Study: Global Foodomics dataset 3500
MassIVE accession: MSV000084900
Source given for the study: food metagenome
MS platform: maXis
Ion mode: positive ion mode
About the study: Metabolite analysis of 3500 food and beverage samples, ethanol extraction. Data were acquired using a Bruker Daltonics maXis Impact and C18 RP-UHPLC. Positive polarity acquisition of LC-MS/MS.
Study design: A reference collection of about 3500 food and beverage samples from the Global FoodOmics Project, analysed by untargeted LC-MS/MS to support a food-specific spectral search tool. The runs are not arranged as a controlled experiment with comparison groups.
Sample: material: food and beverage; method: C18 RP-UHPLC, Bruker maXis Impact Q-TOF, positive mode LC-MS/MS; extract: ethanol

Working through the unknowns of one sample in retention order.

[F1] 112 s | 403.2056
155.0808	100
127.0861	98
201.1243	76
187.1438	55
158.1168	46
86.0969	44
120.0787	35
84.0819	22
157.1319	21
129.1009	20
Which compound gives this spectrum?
Small ions: 86.0969 C5H12N+.

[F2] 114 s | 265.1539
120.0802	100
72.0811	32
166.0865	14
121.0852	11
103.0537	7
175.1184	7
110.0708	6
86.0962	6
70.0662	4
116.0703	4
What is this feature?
C14H21N2O3+; most likely C14H20N2O3 as [M+H]+. No structure assigned. Likely class: Carboxylic acids and derivatives.
Candidates for C14H20N2O3 [M+H]+, with the chance of each: 10% Valylphenylalanine, CC(C)C(N)C(=O)NC(Cc1ccccc1)C(=O)O; 90% something else
Assigned peaks: m/z 72.0811 C4H10N+; m/z 86.0962 C5H12N+; m/z 103.0537 C8H7+; m/z 166.0865 C9H12NO2+

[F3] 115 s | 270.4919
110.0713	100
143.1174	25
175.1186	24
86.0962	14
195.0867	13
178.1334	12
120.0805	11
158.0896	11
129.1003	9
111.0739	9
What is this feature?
Not annotated.

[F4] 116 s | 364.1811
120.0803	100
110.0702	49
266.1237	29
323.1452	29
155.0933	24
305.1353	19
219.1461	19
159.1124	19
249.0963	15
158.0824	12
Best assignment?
Small ions: 159.1124 C7H15N2O2+, 110.0702 C5H8N3+.

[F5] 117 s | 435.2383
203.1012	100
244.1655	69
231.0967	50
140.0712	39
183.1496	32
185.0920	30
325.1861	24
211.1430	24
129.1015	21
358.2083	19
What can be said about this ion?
Likely magnesium adduct ion: MgC15H38N3O8Na+.

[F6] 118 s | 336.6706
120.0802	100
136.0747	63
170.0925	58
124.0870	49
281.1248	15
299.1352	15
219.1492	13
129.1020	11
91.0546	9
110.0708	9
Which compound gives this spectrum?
Small ions: 110.0708 C5H8N3+, 91.0546 C7H7+.

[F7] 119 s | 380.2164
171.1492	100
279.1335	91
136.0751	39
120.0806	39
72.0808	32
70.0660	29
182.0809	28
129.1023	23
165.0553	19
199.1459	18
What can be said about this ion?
Best ion formula, uncertain: C19H30N3O5+.
Candidates for C19H29N3O5 [M+H]+, with the chance of each: 23% Val-Val-Tyr, CC(C)C(N)C(=O)NC(C(=O)NC(Cc1ccc(O)cc1)C(=O)O)C(C)C; 77% something else
Assigned peaks: m/z 72.0808 C4H10N+; m/z 136.0751 C8H10NO+; m/z 171.1492 C9H19N2O+; m/z 182.0809 C9H12NO3+; m/z 279.1335 C14H19N2O4+

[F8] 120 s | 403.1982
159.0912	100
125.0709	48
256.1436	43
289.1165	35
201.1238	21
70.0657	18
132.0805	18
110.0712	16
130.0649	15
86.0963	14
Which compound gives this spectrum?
Small ions: 159.0912 C10H11N2+, 132.0805 C9H10N+, 130.0649 C9H8N+, 125.0709 C6H9N2O+, 86.0963 C5H12N+, 70.0657 C4H8N+.

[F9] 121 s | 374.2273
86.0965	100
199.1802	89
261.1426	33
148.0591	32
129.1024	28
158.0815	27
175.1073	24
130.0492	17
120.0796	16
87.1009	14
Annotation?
C17H32N3O6+; most likely C17H31N3O6 as [M+H]+. No structure assigned.
Candidates for C17H31N3O6 [M+H]+, with the chance of each: 9% Leu-Leu-Glu, CC(C)CC(N)C(=O)NC(CC(C)C)C(=O)NC(CCC(=O)O)C(=O)O; 5% Ile-Ile-Glu, CCC(C)C(N)C(=O)NC(C(=O)NC(CCC(=O)O)C(=O)O)C(C)CC; 86% something else
Assigned peaks: m/z 86.0965 C5H12N+; m/z 130.0492 C5H8NO3+; m/z 148.0591 C5H10NO4+; m/z 158.0815 C7H12NO3+; m/z 175.1073 C7H15N2O3+; m/z 199.1802 C11H23N2O+; m/z 261.1426 C11H21N2O5+

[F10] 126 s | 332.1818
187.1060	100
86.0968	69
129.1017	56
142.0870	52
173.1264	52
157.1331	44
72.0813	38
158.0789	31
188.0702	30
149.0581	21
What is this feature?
Best ion formula, uncertain: C14H26N3O6+. The call may need more than this one scan.
Assigned peaks: m/z 72.0813 C4H10N+; m/z 86.0968 C5H12N+; m/z 149.0581 C7H7N3O+•; m/z 157.1331 C8H17N2O+; m/z 188.0702 C11H10NO2+

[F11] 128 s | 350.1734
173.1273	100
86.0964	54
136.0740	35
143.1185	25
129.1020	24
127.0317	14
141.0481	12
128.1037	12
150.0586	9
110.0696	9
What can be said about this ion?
C14H28N3O5S+; most likely C14H27N3O5S as [M+H]+. No structure assigned. Likely class: Carboxylic acids and derivatives.
Candidates for C14H27N3O5S [M+H]+, with the chance of each: 6% Ser-Leu-Met, CSCCC(NC(=O)C(CC(C)C)NC(=O)C(N)CO)C(=O)O; 5% Ser-Ile-Met, CCC(C)C(NC(=O)C(N)CO)C(=O)NC(CCSC)C(=O)O; 89% something else
Assigned peaks: m/z 86.0964 C5H12N+; m/z 127.0317 C5H7N2S+; m/z 141.0481 C6H9N2S+; m/z 143.1185 C7H15N2O+; m/z 150.0586 C5H12NO2S+; m/z 173.1273 C8H17N2O2+

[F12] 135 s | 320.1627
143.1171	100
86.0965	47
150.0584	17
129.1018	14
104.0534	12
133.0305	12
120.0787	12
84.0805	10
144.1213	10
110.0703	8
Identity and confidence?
C13H26N3O4S+; most likely C13H25N3O4S as [M+H]+. No structure assigned. A better scan would help confirm this.
Assigned peaks: m/z 84.0805 C5H10N+; m/z 86.0965 C5H12N+; m/z 104.0534 C4H10NS+; m/z 110.0703 C5H8N3+; m/z 133.0305 C5H9O2S+; m/z 143.1171 C7H15N2O+; m/z 150.0584 C5H12NO2S+

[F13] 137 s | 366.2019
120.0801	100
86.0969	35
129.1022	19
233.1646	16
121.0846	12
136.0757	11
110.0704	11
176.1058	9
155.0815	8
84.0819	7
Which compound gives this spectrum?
C18H28N3O5+; most likely C18H27N3O5 as [M+H]+. No structure assigned. Likely class: Polypeptides.
Candidates for C18H27N3O5 [M+H]+, with the chance of each: 7% Phe-Leu-Ser, CC(C)CC(NC(=O)C(N)Cc1ccccc1)C(=O)NC(CO)C(=O)O; 5% Phe-Ile-Ser, CCC(C)C(NC(=O)C(N)Cc1ccccc1)C(=O)NC(CO)C(=O)O; 88% something else
Assigned peaks: m/z 86.0969 C5H12N+; m/z 110.0704 C5H8N3+; m/z 136.0757 C8H10NO+; m/z 155.0815 C7H11N2O2+; m/z 176.1058 C11H14NO+; m/z 233.1646 C14H21N2O+

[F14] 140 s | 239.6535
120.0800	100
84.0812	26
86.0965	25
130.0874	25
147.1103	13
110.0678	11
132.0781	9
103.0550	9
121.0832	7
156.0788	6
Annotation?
Not annotated.

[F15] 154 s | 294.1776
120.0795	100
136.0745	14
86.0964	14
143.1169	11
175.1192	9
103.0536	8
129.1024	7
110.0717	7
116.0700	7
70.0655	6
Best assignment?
Small ions: 116.0700 C5H10NO2+, 86.0964 C5H12N+, 70.0655 C4H8N+.

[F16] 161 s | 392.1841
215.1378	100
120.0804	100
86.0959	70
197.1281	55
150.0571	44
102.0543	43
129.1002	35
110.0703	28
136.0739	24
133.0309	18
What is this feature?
C16H30N3O6S+; most likely C16H29N3O6S as [M+H]+. No structure assigned.
Candidates for C16H29N3O6S [M+H]+, with the chance of each: 8% Leu-Glu-Met, CSCCC(NC(=O)C(CCC(=O)O)NC(=O)C(N)CC(C)C)C(=O)O; 7% Glu-Leu-Met, CSCCC(NC(=O)C(CC(C)C)NC(=O)C(N)CCC(=O)O)C(=O)O; 5% Glu-Ile-Met, CCC(C)C(NC(=O)C(N)CCC(=O)O)C(=O)NC(CCSC)C(=O)O; 5% Ile-Glu-Met, CCC(C)C(N)C(=O)NC(CCC(=O)O)C(=O)NC(CCSC)C(=O)O; 75% something else
Assigned peaks: m/z 86.0959 C5H12N+; m/z 102.0543 C4H8NO2+; m/z 110.0703 C5H8N3+; m/z 133.0309 C5H9O2S+; m/z 150.0571 C5H12NO2S+; m/z 197.1281 C10H17N2O2+; m/z 215.1378 C10H19N2O3+

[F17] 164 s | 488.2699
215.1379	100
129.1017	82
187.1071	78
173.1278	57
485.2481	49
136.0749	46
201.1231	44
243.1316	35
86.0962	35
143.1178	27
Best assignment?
Small ions: 143.1178 C7H15N2O+, 86.0962 C5H12N+.

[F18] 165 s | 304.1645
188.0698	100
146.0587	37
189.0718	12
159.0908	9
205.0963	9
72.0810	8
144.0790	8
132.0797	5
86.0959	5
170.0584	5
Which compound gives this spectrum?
[M+H]+ of C16H21N3O3; a weak lead is Val-trp, CC(C)C(N)C(=O)NC(Cc1c[nH]c2ccccc12)C(=O)O or something close to it. Likely class: Carboxylic acids and derivatives.
Candidates for C16H21N3O3 [M+H]+, with the chance of each: 62% Val-trp, CC(C)C(N)C(=O)NC(Cc1c[nH]c2ccccc12)C(=O)O; 7% 2-(2-aminopentanoylamino)-3-(1H-indol-3-yl)propanoic acid, CCCC(N)C(=O)NC(Cc1c[nH]c2ccccc12)C(=O)O; 4% tryptophylvaline, CC(C)C(NC(=O)C(N)Cc1c[nH]c2ccccc12)C(=O)O; 27% something else
Assigned peaks: m/z 72.0810 C4H10N+; m/z 86.0959 C5H12N+; m/z 132.0797 C9H10N+; m/z 146.0587 C9H8NO+; m/z 159.0908 C10H11N2+; m/z 188.0698 C11H10NO2+; m/z 205.0963 C11H13N2O2+

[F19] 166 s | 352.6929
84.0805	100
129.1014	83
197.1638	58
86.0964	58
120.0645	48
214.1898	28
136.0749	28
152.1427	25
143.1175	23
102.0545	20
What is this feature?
Small ions: 152.1427 C10H18N+, 143.1175 C7H15N2O+, 120.0645 C4H10NO3+, 102.0545 C4H8NO2+, 86.0964 C5H12N+, 84.0805 C5H10N+.

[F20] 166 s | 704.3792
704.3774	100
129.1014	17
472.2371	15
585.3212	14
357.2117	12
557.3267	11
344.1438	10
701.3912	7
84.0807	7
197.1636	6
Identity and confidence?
Small ions: 84.0807 C5H10N+.

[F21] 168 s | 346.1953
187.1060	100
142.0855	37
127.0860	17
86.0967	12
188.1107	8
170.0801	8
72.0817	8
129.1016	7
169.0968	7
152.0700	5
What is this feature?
Composition C15H28N3O6+; not identified further.

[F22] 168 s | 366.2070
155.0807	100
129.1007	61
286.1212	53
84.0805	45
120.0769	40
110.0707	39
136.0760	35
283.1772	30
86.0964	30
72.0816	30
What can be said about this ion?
Small ions: 136.0760 C8H10NO+, 110.0707 C5H8N3+, 86.0964 C5H12N+, 84.0805 C5H10N+.

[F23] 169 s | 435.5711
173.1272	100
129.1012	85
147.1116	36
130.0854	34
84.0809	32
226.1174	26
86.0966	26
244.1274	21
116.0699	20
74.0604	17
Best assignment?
Small ions: 147.1116 C6H15N2O2+, 116.0699 C5H10NO2+, 86.0966 C5H12N+, 84.0809 C5H10N+, 74.0604 C3H8NO+.

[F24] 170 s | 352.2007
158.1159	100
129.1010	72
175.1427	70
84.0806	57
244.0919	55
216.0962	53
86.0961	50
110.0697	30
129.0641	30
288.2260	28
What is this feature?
Small ions: 86.0961 C5H12N+, 84.0806 C5H10N+.

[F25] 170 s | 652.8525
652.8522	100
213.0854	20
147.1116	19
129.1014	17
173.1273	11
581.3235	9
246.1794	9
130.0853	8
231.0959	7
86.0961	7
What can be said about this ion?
Small ions: 147.1116 C6H15N2O2+, 86.0961 C5H12N+.

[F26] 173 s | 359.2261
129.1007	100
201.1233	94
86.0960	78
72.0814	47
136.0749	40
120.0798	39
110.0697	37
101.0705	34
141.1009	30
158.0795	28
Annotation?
Small ions: 101.0705 C4H9N2O+, 86.0960 C5H12N+, 72.0814 C4H10N+.

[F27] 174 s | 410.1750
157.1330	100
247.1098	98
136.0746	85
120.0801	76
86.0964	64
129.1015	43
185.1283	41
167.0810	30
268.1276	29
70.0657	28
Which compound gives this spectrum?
Small ions: 157.1330 C8H17N2O+, 86.0964 C5H12N+, 70.0657 C4H8N+.

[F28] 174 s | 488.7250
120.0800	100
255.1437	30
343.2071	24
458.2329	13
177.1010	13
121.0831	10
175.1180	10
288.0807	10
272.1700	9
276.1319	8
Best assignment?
Unknown.

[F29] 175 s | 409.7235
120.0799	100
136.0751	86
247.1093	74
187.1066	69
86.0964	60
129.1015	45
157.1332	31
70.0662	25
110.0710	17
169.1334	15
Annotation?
Small ions: 169.1334 C9H17N2O+, 157.1332 C8H17N2O+, 110.0710 C5H8N3+, 86.0964 C5H12N+.

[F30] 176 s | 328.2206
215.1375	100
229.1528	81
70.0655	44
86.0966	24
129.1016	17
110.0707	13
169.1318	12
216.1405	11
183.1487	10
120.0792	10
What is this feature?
[M+H]+ of C16H29N3O4; a weak lead is CCC(C)C(NC(=O)C1CCCN1C(=O)C(N)C(C)C)C(=O)O or something close to it.
Candidates for C16H29N3O4 [M+H]+, with the chance of each: 32% CCC(C)C(NC(=O)C1CCCN1C(=O)C(N)C(C)C)C(=O)O; 21% Diprotin B, CC(C)CC(NC(=O)C1CCCN1C(=O)C(N)C(C)C)C(=O)O; 4% Ile-Pro-Val, CCC(C)C(N)C(=O)N1CCCC1C(=O)NC(C(=O)O)C(C)C; 43% something else
Assigned peaks: m/z 70.0655 C4H8N+; m/z 86.0966 C5H12N+; m/z 110.0707 C5H8N3+; m/z 183.1487 C10H19N2O+; m/z 215.1375 C10H19N2O3+; m/z 229.1528 C11H21N2O3+

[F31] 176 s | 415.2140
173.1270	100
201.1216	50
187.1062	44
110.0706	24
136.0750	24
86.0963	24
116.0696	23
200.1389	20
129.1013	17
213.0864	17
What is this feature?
Small ions: 116.0696 C5H10NO2+, 110.0706 C5H8N3+, 86.0963 C5H12N+.

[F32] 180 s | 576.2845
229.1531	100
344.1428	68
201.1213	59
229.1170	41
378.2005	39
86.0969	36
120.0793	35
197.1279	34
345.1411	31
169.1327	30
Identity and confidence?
Small ions: 86.0969 C5H12N+.

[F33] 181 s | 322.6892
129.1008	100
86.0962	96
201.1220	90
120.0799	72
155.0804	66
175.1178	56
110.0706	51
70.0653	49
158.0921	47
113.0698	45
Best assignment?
Small ions: 113.0698 C5H9N2O+, 110.0706 C5H8N3+, 86.0962 C5H12N+, 70.0653 C4H8N+.

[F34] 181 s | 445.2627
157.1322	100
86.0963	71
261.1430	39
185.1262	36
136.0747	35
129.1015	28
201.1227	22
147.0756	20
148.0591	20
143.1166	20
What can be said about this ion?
Best ion formula, uncertain: C20H37N4O7+. A better scan would help confirm this.
Candidates for C20H36N4O7 [M+H]+, with the chance of each: 6% CC(C)CC(N)C(=O)NC(C(=O)NC(C(=O)NC(CC(=O)O)C(=O)O)C(C)C)C(C)C (in silico); 4% CCC(C)C(NC(=O)C(NC(=O)C(N)C(C)C)C(C)C)C(=O)NC(CC(=O)O)C(=O)O; 90% something else
Assigned peaks: m/z 86.0963 C5H12N+; m/z 136.0747 C8H10NO+; m/z 143.1166 C7H15N2O+; m/z 147.0756 C5H11N2O3+; m/z 148.0591 C5H10NO4+; m/z 157.1322 C8H17N2O+; m/z 201.1227 C9H17N2O3+; m/z 261.1430 C11H21N2O5+
